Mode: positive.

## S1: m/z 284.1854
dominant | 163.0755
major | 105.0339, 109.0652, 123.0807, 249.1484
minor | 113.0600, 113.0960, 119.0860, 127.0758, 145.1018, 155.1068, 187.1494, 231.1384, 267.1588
C15H26NO4+; most likely C15H22O4 as [M+NH4]+. No structure assigned. (p = 0.91). Retention time: 452 s.
Peak formulas, by exact mass: 267.1588 C15H23O4+; 249.1484 C15H21O3+; 231.1384 C15H19O2+; 187.1494 C14H19+; 155.1068 C9H15O2+; 145.1018 C11H13+; 127.0758 C7H11O2+; 119.0860 C9H11+; 113.0960 C7H13O+; 113.0600 C6H9O2+; 109.0652 C7H9O+; 105.0339 C7H5O+

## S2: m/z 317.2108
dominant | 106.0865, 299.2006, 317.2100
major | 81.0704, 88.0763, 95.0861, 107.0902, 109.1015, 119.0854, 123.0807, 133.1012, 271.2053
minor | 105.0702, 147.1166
Ion formula C20H29O3+; adduct and structure open. (p = 0.99). Retention time: 597 s.
Peak formulas, by exact mass: 317.2100 precursor; 299.2006 C20H27O2+; 147.1166 C11H15+; 133.1012 C10H13+; 119.0854 C9H11+; 109.1015 C8H13+; 105.0702 C8H9+; 95.0861 C7H11+; 81.0704 C6H9+

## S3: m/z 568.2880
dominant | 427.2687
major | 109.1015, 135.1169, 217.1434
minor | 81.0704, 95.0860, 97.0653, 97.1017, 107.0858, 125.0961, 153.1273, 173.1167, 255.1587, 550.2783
Small ions: 135.1169 C10H15+, 125.0961 C8H13O+, 109.1015 C8H13+, 97.0653 C6H9O+, 95.0860 C7H11+, 81.0704 C6H9+. Formula: undetermined. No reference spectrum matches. Retention time: 447 s.

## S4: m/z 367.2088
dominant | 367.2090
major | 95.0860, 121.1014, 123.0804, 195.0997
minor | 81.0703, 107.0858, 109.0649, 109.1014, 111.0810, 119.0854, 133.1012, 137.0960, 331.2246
Ion formula probably C18H32NaO6+. Another ion of the same compound would help confirm this. (p = 0.81). Retention time: 567 s.
Peak formulas, by exact mass: 367.2090 precursor; 195.0997 C9H16NaO3+; 137.0960 C9H13O+; 133.1012 C10H13+; 121.1014 C9H13+; 119.0854 C9H11+; 111.0810 C7H11O+; 109.1014 C8H13+; 109.0649 C7H9O+; 107.0858 C8H11+; 95.0860 C7H11+; 81.0703 C6H9+

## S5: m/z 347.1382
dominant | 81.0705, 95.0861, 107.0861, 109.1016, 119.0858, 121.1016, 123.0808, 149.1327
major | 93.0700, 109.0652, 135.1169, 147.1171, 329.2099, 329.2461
Small ions: 149.1327 C11H17+, 147.1171 C11H15+, 135.1169 C10H15+, 121.1016 C9H13+, 119.0858 C9H11+, 109.1016 C8H13+, 109.0652 C7H9O+, 107.0861 C8H11+, 95.0861 C7H11+, 93.0700 C7H9+, 81.0705 C6H9+. Formula candidates: C21H19N2O3+ (score 0.47, explains 91%); C12H29O7P2+ (score 0.38, explains 91%). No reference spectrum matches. Retention time: 598 s.

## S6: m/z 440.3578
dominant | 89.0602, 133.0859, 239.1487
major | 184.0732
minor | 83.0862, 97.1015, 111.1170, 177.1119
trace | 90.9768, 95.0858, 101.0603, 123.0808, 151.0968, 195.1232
C22H50NO7+; most likely C22H46O7 as [M+NH4]+. No structure assigned. (p = 0.94). Retention time: 514 s.
Peak formulas, by exact mass: 239.1487 C10H23O6+; 177.1119 C8H17O4+; 133.0859 C6H13O3+; 111.1170 C8H15+; 97.1015 C7H13+; 89.0602 C4H9O2+; 83.0862 C6H11+
Possible structures for C22H46O7 [M+NH4]+ (probability): OCCCCCCCCCCCCOCCOCCOCCOCCOCCO 21%; CCCCCCCCCCC(O)COCCOCCOCCOCCOCCO 5%; something else 74%

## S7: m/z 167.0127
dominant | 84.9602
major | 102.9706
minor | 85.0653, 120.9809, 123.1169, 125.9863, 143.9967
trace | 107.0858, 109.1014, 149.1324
Likely inorganic or metal-containing ion. (p = 0.80). Retention time: 436 s.

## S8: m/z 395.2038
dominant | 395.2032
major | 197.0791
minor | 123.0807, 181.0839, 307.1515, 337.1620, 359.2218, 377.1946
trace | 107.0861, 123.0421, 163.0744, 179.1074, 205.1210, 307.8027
Losses from the precursor: H2O to 377.1946. Small ions: 107.0861 C8H11+. Formula: undetermined. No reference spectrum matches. Retention time: 451 s.

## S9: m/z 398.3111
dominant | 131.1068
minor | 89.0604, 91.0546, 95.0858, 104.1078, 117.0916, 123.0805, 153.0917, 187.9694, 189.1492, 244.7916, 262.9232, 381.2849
Losses from the precursor: NH3 to 381.2849. Small ions: 153.0917 C9H13O2+, 131.1068 C7H15O2+, 117.0916 C6H13O2+, 104.1078 C5H14NO+, 95.0858 C7H11+, 91.0546 C7H7+, 89.0604 C4H9O2+. Formula: undetermined. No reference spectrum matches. Retention time: 462 s.

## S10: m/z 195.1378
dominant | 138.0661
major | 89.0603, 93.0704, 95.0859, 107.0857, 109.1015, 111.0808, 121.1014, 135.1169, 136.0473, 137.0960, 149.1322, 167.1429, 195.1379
C12H19O2+; most likely C12H18O2 as [M+H]+. No structure assigned. (p = 0.86). Retention time: 504 s.
Peak formulas, by exact mass: 195.1379 precursor; 167.1429 C11H19O+; 149.1322 C11H17+; 137.0960 C9H13O+; 135.1169 C10H15+; 121.1014 C9H13+; 111.0808 C7H11O+; 109.1015 C8H13+; 107.0857 C8H11+; 95.0859 C7H11+; 93.0704 C7H9+

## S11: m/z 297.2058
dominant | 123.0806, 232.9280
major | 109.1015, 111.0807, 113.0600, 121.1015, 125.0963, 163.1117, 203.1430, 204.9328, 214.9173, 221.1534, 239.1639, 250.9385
Ion formula probably C17H29O4+. (p = 0.79). Retention time: 549 s.
Peak formulas, by exact mass: 239.1639 C14H23O3+; 221.1534 C14H21O2+; 203.1430 C14H19O+; 163.1117 C11H15O+; 125.0963 C8H13O+; 121.1015 C9H13+; 113.0600 C6H9O2+; 111.0807 C7H11O+; 109.1015 C8H13+

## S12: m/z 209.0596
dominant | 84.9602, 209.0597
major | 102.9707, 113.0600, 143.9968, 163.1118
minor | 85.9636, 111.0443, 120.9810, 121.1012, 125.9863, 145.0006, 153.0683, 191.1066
Reads as calcium adduct ion (CaC8H13N2O2+). (p = 0.51). Retention time: 552 s.

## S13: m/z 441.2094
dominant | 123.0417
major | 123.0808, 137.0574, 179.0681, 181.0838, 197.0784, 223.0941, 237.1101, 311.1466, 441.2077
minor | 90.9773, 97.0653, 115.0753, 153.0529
C20H34NaO9+; most likely C20H34O9 as [M+Na]+. No structure assigned. (p = 0.75). Retention time: 460 s.
Peak formulas, by exact mass: 441.2077 precursor; 311.1466 C14H24NaO6+; 237.1101 C11H18NaO4+; 223.0941 C10H16NaO4+; 197.0784 C8H14NaO4+; 181.0838 C8H14NaO3+; 179.0681 C8H12NaO3+; 153.0529 C6H10NaO3+; 137.0574 C6H10NaO2+; 123.0417 C5H8NaO2+; 115.0753 C6H11O2+; 97.0653 C6H9O+

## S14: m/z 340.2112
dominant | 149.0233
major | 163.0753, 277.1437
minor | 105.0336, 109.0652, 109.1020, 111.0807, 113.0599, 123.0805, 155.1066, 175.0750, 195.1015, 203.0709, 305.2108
Formula candidates: C18H30NO5+ (score 0.66, explains 76%). Assuming C18H30NO5+: main product ions: 277.1437 C16H21O4+, 195.1015 C11H15O3+, 175.0750 C11H11O2+, 163.0753 C10H11O2+, 155.1066 C9H15O2+, 149.0233 C8H5O3+, 113.0599 C6H9O2+, 111.0807 C7H11O+, 109.1020 C8H13+, 109.0652 C7H9O+, 105.0336 C7H5O+. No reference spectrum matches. Retention time: 555 s.

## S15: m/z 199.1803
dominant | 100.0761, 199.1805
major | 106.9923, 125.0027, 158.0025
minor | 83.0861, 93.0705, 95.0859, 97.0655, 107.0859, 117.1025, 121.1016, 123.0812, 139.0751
C11H23N2O+; most likely C11H22N2O as [M+H]+. No structure assigned. (p = 0.72). Retention time: 449 s.
Peak formulas, by exact mass: 199.1805 precursor; 121.1016 C9H13+; 117.1025 C5H13N2O+; 107.0859 C8H11+; 100.0761 C5H10NO+; 97.0655 C6H9O+; 95.0859 C7H11+; 93.0705 C7H9+; 83.0861 C6H11+

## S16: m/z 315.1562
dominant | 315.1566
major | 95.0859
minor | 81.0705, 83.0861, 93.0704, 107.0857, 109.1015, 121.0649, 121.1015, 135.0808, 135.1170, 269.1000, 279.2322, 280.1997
Ion formula probably C17H24NaO4+. (p = 0.82). Retention time: 586 s.
Peak formulas, by exact mass: 315.1566 precursor; 135.1170 C10H15+; 135.0808 C9H11O+; 121.1015 C9H13+; 121.0649 C8H9O+; 109.1015 C8H13+; 107.0857 C8H11+; 95.0859 C7H11+; 93.0704 C7H9+; 83.0861 C6H11+; 81.0705 C6H9+

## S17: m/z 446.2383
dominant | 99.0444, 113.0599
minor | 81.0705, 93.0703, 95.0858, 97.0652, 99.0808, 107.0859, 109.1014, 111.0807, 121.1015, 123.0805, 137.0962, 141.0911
Ion formula probably C21H36NO9+. (p = 0.63). Retention time: 596 s.
Peak formulas, by exact mass: 141.0911 C8H13O2+; 137.0962 C9H13O+; 121.1015 C9H13+; 113.0599 C6H9O2+; 111.0807 C7H11O+; 109.1014 C8H13+; 107.0859 C8H11+; 99.0808 C6H11O+; 99.0444 C5H7O2+; 97.0652 C6H9O+; 95.0858 C7H11+; 93.0703 C7H9+; 81.0705 C6H9+

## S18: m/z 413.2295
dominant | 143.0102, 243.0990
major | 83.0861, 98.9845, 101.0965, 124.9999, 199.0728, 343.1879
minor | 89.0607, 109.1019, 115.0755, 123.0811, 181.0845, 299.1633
C18H38O8P+; most likely C18H37O8P as [M+H]+. No structure assigned. (p = 0.86). Retention time: 562 s.
Peak formulas, by exact mass: 343.1879 C14H32O7P+; 299.1633 C12H28O6P+; 243.0990 C8H20O6P+; 199.0728 C6H16O5P+; 143.0102 C2H8O5P+; 124.9999 C2H6O4P+; 115.0755 C6H11O2+; 109.1019 C8H13+; 101.0965 C6H13O+; 98.9845 H4O4P+; 89.0607 C4H9O2+; 83.0861 C6H11+
Possible structures for C18H37O8P [M+H]+ (probability): bis(2-butoxyethyl) 2-(4-oxobutoxy)ethyl phosphate, CCCCOCCOP(=O)(OCCOCCCC)OCCOCCCC=O 7%; CCCCOCCOP(=O)(OCCOCCCC)OCCOCCC(C)=O (in silico) 7%; something else 86%

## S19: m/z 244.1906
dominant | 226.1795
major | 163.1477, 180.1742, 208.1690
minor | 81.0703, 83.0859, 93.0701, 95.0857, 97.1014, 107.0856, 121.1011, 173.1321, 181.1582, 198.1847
C13H26NO3+; most likely C13H25NO3 as [M+H]+. No structure assigned. Retention time: 441 s.

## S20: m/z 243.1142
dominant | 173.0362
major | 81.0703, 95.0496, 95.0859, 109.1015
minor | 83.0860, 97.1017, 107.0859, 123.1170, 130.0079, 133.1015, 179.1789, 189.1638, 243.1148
Ion formula probably C13H20ClO2+. This spectrum alone may not be enough to confirm it. (p = 0.60). Retention time: 578 s.
Peak formulas, by exact mass: 243.1148 precursor; 173.0362 C8H10ClO2+; 133.1015 C10H13+; 123.1170 C9H15+; 109.1015 C8H13+; 107.0859 C8H11+; 97.1017 C7H13+; 95.0859 C7H11+; 95.0496 C6H7O+; 83.0860 C6H11+; 81.0703 C6H9+

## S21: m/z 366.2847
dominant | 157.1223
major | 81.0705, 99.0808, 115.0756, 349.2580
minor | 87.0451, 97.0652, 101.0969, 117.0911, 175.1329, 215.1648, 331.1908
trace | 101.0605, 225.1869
C18H40NO6+; most likely C18H36O6 as [M+NH4]+. No structure assigned. (p = 0.90). Retention time: 498 s.
Peak formulas, by exact mass: 175.1329 C9H19O3+; 157.1223 C9H17O2+; 117.0911 C6H13O2+; 115.0756 C6H11O2+; 101.0969 C6H13O+; 99.0808 C6H11O+; 97.0652 C6H9O+; 87.0451 C4H7O2+; 81.0705 C6H9+
Possible structures for C18H36O6 [M+NH4]+ (probability): CC1COC(C)COC(C)COC(C)COC(C)COC(C)CO1 7%; 1,5,9,13,17,21-hexaoxacyclotetracosane, C1COCCCOCCCOCCCOCCCOCCCOC1 4%; C=CCOCC(C)OCC(C)OCC(C)OCC(C)OCC(C)O 4%; something else 85%

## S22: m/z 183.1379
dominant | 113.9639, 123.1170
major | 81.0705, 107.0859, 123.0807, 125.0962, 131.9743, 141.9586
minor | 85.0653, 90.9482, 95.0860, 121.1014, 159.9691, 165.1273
C11H19O2+; most likely C11H18O2 as [M+H]+. No structure assigned. (p = 0.91). Retention time: 519 s.
Peak formulas, by exact mass: 165.1273 C11H17O+; 125.0962 C8H13O+; 123.1170 C9H15+; 121.1014 C9H13+; 107.0859 C8H11+; 95.0860 C7H11+; 85.0653 C5H9O+; 81.0705 C6H9+

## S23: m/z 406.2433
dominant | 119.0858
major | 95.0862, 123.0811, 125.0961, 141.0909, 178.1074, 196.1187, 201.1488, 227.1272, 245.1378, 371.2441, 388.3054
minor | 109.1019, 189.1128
Ion formula probably C19H36NO8+. (p = 0.58). Retention time: 593 s.
Peak formulas, by exact mass: 201.1488 C11H21O3+; 196.1187 C7H18NO5+; 189.1128 C9H17O4+; 178.1074 C7H16NO4+; 141.0909 C8H13O2+; 125.0961 C8H13O+; 119.0858 C9H11+; 109.1019 C8H13+; 95.0862 C7H11+

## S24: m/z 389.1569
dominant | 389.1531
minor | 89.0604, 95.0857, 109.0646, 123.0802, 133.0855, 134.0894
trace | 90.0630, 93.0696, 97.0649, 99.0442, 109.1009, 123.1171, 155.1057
Small ions: 123.1171 C9H15+, 109.1009 C8H13+, 99.0442 C5H7O2+, 97.0649 C6H9O+, 95.0857 C7H11+, 93.0696 C7H9+, 89.0604 C4H9O2+. Often a marker: 89.0604 (polyethylene glycol unit); isomers are possible. Formula: undetermined. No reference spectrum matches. Retention time: 511 s.

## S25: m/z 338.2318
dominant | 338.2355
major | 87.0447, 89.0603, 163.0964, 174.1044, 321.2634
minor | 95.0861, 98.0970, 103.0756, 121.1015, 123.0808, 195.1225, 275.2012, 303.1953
Ion formula probably C19H32NO4+. (p = 0.81). Retention time: 585 s.
Peak formulas, by exact mass: 338.2355 precursor; 303.1953 C19H27O3+; 275.2012 C18H27O2+; 174.1044 C12H14O+•; 163.0964 C7H15O4+; 121.1015 C9H13+; 103.0756 C5H11O2+; 98.0970 C6H12N+; 95.0861 C7H11+; 87.0447 C4H7O2+

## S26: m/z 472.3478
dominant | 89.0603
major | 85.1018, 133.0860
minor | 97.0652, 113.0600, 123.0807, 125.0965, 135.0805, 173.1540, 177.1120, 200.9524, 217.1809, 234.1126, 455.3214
Tentatively CCCCCCOCCOCCOCCOCCOCCOCCOCCOCCO (C22H46O9, [M+NH4]+). (p = 0.55). Retention time: 489 s.
Peak formulas, by exact mass: 455.3214 C22H47O9+; 217.1809 C12H25O3+; 177.1120 C8H17O4+; 173.1540 C10H21O2+; 135.0805 C9H11O+; 133.0860 C6H13O3+; 125.0965 C8H13O+; 113.0600 C6H9O2+; 97.0652 C6H9O+; 89.0603 C4H9O2+; 85.1018 C6H13+
Possible structures for C22H46O9 [M+NH4]+ (probability): CCCCCCOCCOCCOCCOCCOCCOCCOCCOCCO 55%; CCC(C)CCOCCOCCOCCOCCOCCOCCOCCOCCO 8%; something else 37%

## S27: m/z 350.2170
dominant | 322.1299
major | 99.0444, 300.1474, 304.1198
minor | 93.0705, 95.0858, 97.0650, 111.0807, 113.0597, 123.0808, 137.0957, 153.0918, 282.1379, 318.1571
Ion formula probably C16H32NO7+. This spectrum alone may not be enough to confirm it. Some main peaks are unassigned, so the spectrum may be mixed. Retention time: 440 s.

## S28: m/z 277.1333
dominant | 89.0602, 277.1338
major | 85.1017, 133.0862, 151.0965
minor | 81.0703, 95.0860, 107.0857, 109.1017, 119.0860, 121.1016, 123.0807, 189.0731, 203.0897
Small ions: 133.0862 C6H13O3+, 121.1016 C9H13+, 119.0860 C9H11+, 109.1017 C8H13+, 107.0857 C8H11+, 95.0860 C7H11+, 89.0602 C4H9O2+, 85.1017 C6H13+, 81.0703 C6H9+. Often a marker: 133.0862 (polyethylene glycol unit), 89.0602 (polyethylene glycol unit); isomers are possible. Formula: undetermined. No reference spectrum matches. Retention time: 597 s.

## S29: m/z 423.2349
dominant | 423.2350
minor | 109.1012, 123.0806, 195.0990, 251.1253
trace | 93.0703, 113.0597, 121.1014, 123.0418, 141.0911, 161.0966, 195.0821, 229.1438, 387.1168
C21H36NaO7+; most likely C21H36O7 as [M+Na]+. No structure assigned. This scan alone may not settle the call. (p = 0.91). Retention time: 557 s.
Peak formulas, by exact mass: 423.2350 precursor; 251.1253 C12H20NaO4+; 229.1438 C12H21O4+; 195.0990 C9H16NaO3+; 161.0966 C11H13O+; 141.0911 C8H13O2+; 123.0418 C5H8NaO2+; 121.1014 C9H13+; 113.0597 C6H9O2+; 109.1012 C8H13+; 93.0703 C7H9+

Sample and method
Acquired on: Q Exactive
This injection: run type: blank
Title: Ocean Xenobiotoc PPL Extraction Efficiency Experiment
